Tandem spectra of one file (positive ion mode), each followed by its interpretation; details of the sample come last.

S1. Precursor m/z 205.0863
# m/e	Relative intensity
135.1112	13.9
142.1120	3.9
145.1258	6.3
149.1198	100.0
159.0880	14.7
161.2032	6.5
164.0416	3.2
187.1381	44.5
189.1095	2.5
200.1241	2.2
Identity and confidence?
Tentative composition C12H13O3+. This scan alone may not settle the call. Much of the strong signal is not assigned to this ion. RT 509 s.

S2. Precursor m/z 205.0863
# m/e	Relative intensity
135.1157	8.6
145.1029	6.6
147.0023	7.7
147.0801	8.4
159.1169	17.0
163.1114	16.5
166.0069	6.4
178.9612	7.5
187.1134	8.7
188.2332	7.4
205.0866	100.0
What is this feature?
Tentative composition C12H13O3+. This scan alone may not settle the call. RT 509 s.

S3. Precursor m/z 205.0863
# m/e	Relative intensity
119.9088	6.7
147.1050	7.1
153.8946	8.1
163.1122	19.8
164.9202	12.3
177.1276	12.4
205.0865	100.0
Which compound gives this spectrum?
Tentative composition C12H13O3+. This scan alone may not settle the call. RT 539 s.

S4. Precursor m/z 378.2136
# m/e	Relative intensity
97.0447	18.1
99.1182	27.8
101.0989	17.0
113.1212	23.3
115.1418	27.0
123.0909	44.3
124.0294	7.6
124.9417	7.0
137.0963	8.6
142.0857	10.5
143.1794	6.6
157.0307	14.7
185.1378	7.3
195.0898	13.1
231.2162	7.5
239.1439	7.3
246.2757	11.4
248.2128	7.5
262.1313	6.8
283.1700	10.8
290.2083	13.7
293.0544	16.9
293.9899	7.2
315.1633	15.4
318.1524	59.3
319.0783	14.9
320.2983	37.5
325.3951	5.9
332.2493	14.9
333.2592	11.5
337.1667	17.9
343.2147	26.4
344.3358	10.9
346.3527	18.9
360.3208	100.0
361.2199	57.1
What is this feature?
By mass alone: 143.1794 C10H23+, 99.1182 C7H15+. No confident formula. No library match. RT 507 s.

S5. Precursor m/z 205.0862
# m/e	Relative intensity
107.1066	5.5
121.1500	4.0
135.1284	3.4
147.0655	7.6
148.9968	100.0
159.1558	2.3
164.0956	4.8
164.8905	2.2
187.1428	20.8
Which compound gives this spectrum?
Tentative composition C12H13O3+. This scan alone may not settle the call. Much of the strong signal is not assigned to this ion. RT 550 s.

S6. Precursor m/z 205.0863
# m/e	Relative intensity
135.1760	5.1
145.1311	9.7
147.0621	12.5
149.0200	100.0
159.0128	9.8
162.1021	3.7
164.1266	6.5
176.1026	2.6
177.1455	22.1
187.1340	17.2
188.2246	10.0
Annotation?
Tentative composition C12H13O3+. This scan alone may not settle the call. Much of the strong signal is not assigned to this ion. RT 530 s.

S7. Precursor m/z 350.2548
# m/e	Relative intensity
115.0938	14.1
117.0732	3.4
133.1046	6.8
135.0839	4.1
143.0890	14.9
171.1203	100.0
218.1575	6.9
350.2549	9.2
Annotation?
Tentative formulas, best first: C21H36NOS+ (82% of fragment height). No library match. RT 520 s.

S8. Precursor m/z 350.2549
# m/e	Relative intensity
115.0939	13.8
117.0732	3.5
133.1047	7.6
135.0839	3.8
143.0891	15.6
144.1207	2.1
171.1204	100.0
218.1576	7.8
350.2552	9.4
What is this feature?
Tentative formulas, best first: C18H40NOS2+ (82% of fragment height). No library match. RT 530 s.

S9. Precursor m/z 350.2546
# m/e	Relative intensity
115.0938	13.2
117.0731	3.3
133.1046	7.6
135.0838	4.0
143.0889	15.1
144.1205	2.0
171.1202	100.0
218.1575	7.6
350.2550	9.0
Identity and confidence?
Tentative formulas, best first: C21H36NOS+ (82% of fragment height). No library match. RT 550 s.

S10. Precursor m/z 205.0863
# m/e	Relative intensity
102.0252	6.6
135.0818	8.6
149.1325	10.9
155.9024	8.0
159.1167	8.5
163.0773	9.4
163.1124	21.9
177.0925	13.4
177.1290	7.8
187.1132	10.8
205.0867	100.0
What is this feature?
Tentative composition C12H13O3+. This scan alone may not settle the call. RT 519 s.

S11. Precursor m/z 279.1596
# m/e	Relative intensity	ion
149.0236	100.0	C8H5O3+
279.1569	5.0	C16H23O4+ precursor
Annotation?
Ion C16H23O4+, likely [M+H]+ of C16H22O4; structure open. Likely class: Benzene and substituted derivatives. RT 528 s.
Chance of each structure for C16H22O4 [M+H]+: Dibutyl phthalate, CCCCOC(=O)c1ccccc1C(=O)OCCCC: 26% | Diisobutyl phthalate, CC(C)COC(=O)c1ccccc1C(=O)OCC(C)C: 5% | Octyl hydrogen phthalate, CCCCCCCCOC(=O)c1ccccc1C(=O)O: 5% | not listed: 64%

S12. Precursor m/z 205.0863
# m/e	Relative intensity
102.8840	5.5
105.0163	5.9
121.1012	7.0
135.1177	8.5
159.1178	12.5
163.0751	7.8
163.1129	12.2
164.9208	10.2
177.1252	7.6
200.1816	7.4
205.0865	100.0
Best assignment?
Tentative composition C12H13O3+. This scan alone may not settle the call. RT 529 s.

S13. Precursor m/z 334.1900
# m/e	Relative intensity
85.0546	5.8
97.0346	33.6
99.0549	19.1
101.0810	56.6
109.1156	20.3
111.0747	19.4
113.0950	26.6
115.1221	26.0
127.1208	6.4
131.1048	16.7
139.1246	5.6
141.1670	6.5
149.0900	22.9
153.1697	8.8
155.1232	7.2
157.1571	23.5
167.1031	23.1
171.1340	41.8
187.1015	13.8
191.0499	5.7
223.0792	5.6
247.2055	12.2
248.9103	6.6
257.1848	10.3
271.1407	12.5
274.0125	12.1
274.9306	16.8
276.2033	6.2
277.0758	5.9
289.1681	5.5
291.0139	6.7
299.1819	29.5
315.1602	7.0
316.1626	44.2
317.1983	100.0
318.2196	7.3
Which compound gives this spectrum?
By mass alone: 139.1246 C8H15N2+, 115.1221 C6H15N2+, 101.0810 C3H9N4+. No confident formula. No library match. RT 548 s.

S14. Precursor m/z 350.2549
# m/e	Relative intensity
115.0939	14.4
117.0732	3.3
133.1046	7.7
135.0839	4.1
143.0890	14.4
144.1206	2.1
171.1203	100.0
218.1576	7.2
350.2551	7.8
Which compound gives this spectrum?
Tentative formulas, best first: C18H40NOS2+ (81% of fragment height). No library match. RT 540 s.

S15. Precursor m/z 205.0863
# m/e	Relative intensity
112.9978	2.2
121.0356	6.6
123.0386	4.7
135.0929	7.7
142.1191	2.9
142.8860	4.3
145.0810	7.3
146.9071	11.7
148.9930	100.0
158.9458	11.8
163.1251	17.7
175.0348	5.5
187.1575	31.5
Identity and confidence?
Tentative composition C12H13O3+. This scan alone may not settle the call. Much of the strong signal is not assigned to this ion. RT 540 s.

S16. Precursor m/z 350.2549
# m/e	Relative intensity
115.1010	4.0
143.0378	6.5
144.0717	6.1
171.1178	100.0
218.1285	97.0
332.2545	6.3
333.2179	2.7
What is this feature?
By mass alone: 171.1178 C13H15+. Tentative formulas, best first: C17H36NO6+ (69% of fragment height). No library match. RT 500 s.

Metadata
Mass spectrometer: LTQ Velos ETD
Run type: blank
Method: lipidomics LC-MS/MS positive mode
Dataset: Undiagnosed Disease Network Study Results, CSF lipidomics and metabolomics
Keywords: metabolomics, lipidomics, rare disease, undiagnosed diseases, cerebrospinal fluid
